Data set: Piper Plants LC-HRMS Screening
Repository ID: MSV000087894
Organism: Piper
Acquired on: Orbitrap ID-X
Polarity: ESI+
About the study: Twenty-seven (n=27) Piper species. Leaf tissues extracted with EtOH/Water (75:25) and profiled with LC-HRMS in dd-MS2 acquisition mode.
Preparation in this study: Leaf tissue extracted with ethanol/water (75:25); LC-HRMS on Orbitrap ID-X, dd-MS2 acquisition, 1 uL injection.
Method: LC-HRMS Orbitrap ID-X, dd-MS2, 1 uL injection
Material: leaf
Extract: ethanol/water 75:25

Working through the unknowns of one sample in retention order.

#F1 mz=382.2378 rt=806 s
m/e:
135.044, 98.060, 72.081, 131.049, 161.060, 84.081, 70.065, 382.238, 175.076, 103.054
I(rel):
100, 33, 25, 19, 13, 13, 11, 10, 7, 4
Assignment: Tentatively O=C(C=CC=CCCCCCCC=Cc1ccc2c(c1)OCO2)N1CCCC1 or a related isomer (C24H31NO3, [M+H]+). Estimated probability 0.52.
Ranked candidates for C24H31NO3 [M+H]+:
- O=C(C=CC=CCCCCCCC=Cc1ccc2c(c1)OCO2)N1CCCC1, p=16%
- CC(C)CNC(=O)C=CC=CC=CCCCCC=Cc1ccc2c(c1)OCO2 (in silico), p=4%
- other, p=80%

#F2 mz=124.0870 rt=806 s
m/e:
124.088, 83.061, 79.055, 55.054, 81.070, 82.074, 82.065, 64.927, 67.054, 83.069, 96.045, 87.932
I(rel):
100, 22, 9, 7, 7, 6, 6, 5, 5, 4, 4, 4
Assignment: Fragments with one fitting formula: 83.061 C4H7N2+, 79.055 C6H7+, 55.054 C4H7+. Candidate ion formulas, none certain: C6H10N3+, score 0.59.

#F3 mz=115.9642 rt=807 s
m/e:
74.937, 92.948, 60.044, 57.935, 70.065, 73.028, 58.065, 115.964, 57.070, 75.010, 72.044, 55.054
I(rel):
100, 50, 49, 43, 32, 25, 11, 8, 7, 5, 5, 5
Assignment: Likely nickel adduct ion: NiC2H4NO+. Estimated probability 0.86.

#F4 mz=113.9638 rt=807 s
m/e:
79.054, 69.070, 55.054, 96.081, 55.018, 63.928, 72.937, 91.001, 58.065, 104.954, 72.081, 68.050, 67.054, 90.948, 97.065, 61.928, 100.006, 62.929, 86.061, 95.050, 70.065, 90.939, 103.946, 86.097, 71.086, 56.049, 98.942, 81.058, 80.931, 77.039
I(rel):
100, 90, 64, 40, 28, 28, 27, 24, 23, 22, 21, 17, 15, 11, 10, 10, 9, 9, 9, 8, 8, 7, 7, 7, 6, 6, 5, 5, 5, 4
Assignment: No confident match or formula.

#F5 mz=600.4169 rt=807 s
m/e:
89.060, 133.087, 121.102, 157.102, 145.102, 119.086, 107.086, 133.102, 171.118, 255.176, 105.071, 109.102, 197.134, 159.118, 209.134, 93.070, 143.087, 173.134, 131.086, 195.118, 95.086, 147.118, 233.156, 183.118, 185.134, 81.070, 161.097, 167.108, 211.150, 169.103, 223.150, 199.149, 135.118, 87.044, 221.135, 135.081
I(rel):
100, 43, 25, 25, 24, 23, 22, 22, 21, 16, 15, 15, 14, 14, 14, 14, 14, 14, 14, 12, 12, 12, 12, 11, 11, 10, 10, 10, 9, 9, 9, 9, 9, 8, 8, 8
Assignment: Fragments with one fitting formula: 95.086 C7H11+, 93.070 C7H9+, 89.060 C4H9O2+.

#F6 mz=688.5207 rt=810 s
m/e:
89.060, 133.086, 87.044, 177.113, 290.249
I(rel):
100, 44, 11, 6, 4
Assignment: Likely formula C34H70O12 ([M+NH4]+, ion C34H74NO12+). Likely class: Organooxygen compounds. Estimated probability 0.87.
Ranked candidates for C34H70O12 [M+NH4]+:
- CCCCCCCCCCCCOCCOCCOCCOCCOCCOCCOCCOCCOCCOCCOCCO, p=32%
- CCCCCCCCCCC(C)OCCOCCOCCOCCOCCOCCOCCOCCOCCOCCOCCO (in silico), p=4%
- other, p=64%

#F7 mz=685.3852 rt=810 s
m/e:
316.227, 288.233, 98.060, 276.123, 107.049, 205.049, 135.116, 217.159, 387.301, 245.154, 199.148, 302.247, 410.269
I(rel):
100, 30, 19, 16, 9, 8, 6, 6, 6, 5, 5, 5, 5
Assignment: Fragments with one fitting formula: 135.116 C10H15+, 107.049 C7H7O+, 98.060 C5H8NO+. Candidate ion formulas, none certain: C41H53N2O7+, score 0.12.

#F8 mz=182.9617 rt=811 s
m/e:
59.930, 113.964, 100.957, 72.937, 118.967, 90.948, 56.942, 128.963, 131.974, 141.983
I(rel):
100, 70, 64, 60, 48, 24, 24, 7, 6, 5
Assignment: Reads as inorganic or metal-containing ion. Estimated probability 0.80.

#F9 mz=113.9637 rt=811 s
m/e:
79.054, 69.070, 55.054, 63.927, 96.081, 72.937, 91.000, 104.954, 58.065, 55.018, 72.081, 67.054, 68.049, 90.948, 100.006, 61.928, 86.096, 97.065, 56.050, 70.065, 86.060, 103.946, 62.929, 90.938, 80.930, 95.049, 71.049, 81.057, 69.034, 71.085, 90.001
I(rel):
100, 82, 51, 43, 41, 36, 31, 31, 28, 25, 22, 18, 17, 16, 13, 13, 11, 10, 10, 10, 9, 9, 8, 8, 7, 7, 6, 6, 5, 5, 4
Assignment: No annotation.

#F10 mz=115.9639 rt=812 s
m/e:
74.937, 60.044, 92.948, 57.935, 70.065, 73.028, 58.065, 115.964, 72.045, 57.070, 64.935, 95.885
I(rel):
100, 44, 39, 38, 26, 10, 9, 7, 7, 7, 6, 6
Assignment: Likely nickel adduct ion: NiC2H4NO+. Estimated probability 0.86.

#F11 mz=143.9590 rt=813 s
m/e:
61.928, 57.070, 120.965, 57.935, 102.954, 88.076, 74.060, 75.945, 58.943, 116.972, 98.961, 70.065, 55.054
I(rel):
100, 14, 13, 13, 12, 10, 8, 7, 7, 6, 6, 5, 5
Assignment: Reads as inorganic or metal-containing ion. Estimated probability 0.80.

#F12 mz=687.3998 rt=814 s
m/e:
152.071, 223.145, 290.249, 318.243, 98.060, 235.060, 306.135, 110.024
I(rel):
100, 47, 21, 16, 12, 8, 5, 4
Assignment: Fragments with one fitting formula: 152.071 C8H10NO2+, 98.060 C5H8NO+.

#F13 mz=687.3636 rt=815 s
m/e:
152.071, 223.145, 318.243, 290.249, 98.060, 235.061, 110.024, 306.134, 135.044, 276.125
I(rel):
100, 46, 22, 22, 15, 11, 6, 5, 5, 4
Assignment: Fragments with one fitting formula: 152.071 C8H10NO2+, 110.024 C5H4NO2+, 98.060 C5H8NO+.

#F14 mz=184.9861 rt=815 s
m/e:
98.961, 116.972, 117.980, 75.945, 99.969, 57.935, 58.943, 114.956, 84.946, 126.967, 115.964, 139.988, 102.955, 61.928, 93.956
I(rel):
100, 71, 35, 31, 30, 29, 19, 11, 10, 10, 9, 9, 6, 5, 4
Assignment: Reads as inorganic or metal-containing ion. Estimated probability 0.80.

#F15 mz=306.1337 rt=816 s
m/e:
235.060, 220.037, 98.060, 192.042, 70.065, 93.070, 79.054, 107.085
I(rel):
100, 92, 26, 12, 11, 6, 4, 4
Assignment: Tentatively COc1c(C=CC(=O)N2CCCC2)cc2c(c1OC)OCO2 or a related isomer (C16H19NO5, [M+H]+). Estimated probability 0.51.
Ranked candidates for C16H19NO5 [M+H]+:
- COc1c(C=CC(=O)N2CCCC2)cc2c(c1OC)OCO2, p=29%
- COc1cc(C=CC(=O)N2CCCC2)c(OC)c2c1OCO2, p=29%
- other, p=42%

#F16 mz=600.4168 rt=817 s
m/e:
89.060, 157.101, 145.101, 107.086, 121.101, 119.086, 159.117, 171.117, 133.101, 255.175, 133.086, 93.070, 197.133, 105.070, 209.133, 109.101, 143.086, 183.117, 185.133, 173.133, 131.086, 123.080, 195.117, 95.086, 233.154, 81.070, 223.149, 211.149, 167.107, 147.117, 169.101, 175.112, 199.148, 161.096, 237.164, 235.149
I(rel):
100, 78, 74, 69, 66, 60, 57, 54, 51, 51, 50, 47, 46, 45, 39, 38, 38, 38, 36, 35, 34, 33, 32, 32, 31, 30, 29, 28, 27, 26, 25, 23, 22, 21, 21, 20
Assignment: Fragments with one fitting formula: 157.101 C12H13+, 145.101 C11H13+, 89.060 C4H9O2+.
